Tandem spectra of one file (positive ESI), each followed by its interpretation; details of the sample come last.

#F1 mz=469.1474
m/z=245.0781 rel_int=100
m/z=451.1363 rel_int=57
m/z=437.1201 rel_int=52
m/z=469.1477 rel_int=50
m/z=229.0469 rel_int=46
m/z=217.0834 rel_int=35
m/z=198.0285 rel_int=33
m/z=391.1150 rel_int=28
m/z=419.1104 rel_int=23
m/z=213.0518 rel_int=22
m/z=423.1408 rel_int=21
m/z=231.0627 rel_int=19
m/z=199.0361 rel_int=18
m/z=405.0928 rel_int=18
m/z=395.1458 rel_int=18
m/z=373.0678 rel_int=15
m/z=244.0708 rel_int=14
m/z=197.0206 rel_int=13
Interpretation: Formula candidates: C18H30O12P+, score 0.63; C23H26NaO9+, score 0.17. If right, neutral C18H29O12P, [M+H]+. If C18H30O12P+: main product ions: 451.1363 C18H28O11P+, 437.1201 C17H26O11P+, 423.1408 C17H28O10P+, 419.1104 C17H24O10P+, 395.1458 C16H28O9P+, 391.1150 C16H24O9P+, 373.0678 C15H18O9P+, 245.0781 C7H18O7P+, 231.0627 C6H16O7P+, 229.0469 C6H14O7P+, 217.0834 C6H18O6P+, 213.0518 C6H14O6P+, 199.0361 C5H12O6P+, 197.0206 C5H10O6P+. Observed at 4.6 min.

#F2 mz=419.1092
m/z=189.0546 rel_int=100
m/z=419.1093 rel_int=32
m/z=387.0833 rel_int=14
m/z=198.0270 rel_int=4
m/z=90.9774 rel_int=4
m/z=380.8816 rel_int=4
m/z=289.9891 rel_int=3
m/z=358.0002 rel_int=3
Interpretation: Ion C22H20NaO7+, likely [M+Na]+ of C22H20O7; structure open. Observed at 4.8 min.
Fragment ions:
  189.0546 C11H9O3+
  387.0833 C21H16NaO6+ loss of CH4O
  419.1093 C22H20NaO7+ precursor

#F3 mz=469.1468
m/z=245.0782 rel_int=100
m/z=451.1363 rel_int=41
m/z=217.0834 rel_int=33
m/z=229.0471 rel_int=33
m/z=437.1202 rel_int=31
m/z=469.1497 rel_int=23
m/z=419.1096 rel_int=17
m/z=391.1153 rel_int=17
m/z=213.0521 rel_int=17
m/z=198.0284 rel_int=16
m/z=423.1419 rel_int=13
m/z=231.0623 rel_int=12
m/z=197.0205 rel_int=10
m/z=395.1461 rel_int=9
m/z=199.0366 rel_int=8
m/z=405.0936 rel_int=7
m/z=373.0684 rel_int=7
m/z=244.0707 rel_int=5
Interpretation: Formula candidates: C23H26NaO9+, score 0.85. If right, neutral C23H26O9, [M+Na]+. If C23H26NaO9+: fragment formulas: 451.1363 C23H24NaO8+, 437.1202 C22H22NaO8+, 423.1419 C22H24NaO7+, 395.1461 C21H24NaO6+, 391.1153 C21H20NaO6+, 245.0782 C12H14NaO4+, 231.0623 C11H12NaO4+, 229.0471 C11H10NaO4+, 217.0834 C11H14NaO3+, 213.0521 C11H10NaO3+, 199.0366 C10H8NaO3+, 197.0205 C10H6NaO3+. Losses from the precursor: H2O to 451.1363, CH2O2 to 423.1419. Observed at 4.7 min.

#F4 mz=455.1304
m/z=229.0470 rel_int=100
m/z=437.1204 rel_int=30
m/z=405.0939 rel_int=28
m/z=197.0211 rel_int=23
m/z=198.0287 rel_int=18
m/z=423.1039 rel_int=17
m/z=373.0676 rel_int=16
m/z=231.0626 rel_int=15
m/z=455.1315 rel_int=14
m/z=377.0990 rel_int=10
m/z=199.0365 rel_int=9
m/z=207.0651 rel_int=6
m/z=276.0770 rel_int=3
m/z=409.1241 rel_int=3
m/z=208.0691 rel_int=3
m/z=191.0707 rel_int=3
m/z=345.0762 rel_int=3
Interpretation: Tentative composition C22H24NaO9+. Observed at 4.7 min.
Fragment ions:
  197.0211 C10H6NaO3+
  198.0287 C10H7NaO3+•
  199.0365 C10H8NaO3+
  207.0651 C11H11O4+
  229.0470 C11H10NaO4+
  231.0626 C11H12NaO4+
  377.0990 C20H18NaO6+ loss of C2H6O3
  437.1204 C22H22NaO8+ loss of H2O
  455.1315 C22H24NaO9+ precursor

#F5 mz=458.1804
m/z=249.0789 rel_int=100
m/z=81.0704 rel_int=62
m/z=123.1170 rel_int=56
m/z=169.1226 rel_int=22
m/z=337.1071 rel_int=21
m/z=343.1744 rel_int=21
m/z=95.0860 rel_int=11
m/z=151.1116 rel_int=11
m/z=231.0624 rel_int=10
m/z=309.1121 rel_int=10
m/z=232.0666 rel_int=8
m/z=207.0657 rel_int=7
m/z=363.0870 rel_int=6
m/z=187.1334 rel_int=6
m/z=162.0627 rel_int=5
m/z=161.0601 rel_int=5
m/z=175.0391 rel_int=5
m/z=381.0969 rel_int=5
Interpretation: Tentative composition C24H28NO8+. A better scan would help confirm this. Observed at 4.8 min.
Fragment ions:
  81.0704 C6H9+
  95.0860 C7H11+
  123.1170 C9H15+
  151.1116 C10H15O+
  161.0601 C10H9O2+
  169.1226 C10H17O2+
  175.0391 C10H7O3+
  187.1334 C10H19O3+
  207.0657 C11H11O4+
  249.0789 C16H11NO2+•
  309.1121 C19H17O4+ loss of C5H11NO4
  337.1071 C20H17O5+ loss of C4H11NO3
  363.0870 C21H15O6+ loss of C3H13NO2
  381.0969 C21H17O7+ loss of C3H11NO

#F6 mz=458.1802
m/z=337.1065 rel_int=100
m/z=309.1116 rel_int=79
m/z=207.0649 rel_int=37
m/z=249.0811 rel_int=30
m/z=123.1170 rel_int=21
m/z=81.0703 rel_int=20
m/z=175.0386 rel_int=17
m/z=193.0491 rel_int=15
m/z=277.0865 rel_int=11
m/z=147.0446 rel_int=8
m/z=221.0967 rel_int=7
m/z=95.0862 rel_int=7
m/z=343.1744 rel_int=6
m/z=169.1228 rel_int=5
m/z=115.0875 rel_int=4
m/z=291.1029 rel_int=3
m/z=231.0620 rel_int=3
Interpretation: Low-mass fragments fit 169.1228 C10H17O2+, 123.1170 C9H15+, 95.0862 C7H11+, 81.0703 C6H9+. Observed at 4.7 min.

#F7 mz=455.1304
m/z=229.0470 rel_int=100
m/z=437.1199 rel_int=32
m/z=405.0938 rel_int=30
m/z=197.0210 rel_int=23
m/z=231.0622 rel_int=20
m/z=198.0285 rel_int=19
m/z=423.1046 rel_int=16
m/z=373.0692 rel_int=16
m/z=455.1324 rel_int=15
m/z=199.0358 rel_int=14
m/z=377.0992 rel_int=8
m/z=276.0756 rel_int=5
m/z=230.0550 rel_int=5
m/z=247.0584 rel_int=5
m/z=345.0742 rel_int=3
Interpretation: Tentative composition C22H24NaO9+. Observed at 4.8 min.
Fragment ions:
  197.0210 C10H6NaO3+
  198.0285 C10H7NaO3+•
  229.0470 C11H10NaO4+
  231.0622 C11H12NaO4+
  247.0584 C11H12NaO5+
  377.0992 C20H18NaO6+ loss of C2H6O3
  423.1046 C21H20NaO8+ loss of CH4O
  437.1199 C22H22NaO8+ loss of H2O
  455.1324 C22H24NaO9+ precursor

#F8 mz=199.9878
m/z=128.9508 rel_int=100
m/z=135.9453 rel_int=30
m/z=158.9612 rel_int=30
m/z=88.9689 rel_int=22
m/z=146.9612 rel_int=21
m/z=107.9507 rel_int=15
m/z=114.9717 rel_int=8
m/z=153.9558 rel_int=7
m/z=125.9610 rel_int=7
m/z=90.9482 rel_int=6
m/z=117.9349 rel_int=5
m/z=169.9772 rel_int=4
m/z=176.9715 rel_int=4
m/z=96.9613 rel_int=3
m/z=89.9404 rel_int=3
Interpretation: Likely inorganic or metal-containing ion. Observed at 4.6 min.

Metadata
Organism: Stachytarpheta cayennensis
Instrument: Q Exactive
Run details: extract: methanol-water (4:1); latitude and longitude as deposited: 21.63 N, 158.04 W; method: C18 reverse phase, positive mode, Q Exactive; material: plant
Title: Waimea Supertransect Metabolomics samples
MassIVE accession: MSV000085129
